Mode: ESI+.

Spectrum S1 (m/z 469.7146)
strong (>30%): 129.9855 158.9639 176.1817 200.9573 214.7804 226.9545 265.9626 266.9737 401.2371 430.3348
Reads as inorganic or metal-containing ion. (p = 0.65). Retention 9.7 min.

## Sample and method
Species: Homo sapiens
Mass spectrometer: maXis
Preparation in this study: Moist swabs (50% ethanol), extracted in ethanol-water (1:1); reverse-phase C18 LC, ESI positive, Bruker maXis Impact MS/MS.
Run details: extract: ethanol-water (1:1); material: skin swab; clinical group: healthy; method: electrospray ionization (positive), C18 reverse phase, maXis Impact
Data set: 3D molecular analysis of skin surface -man -Woman. MS/MS Data
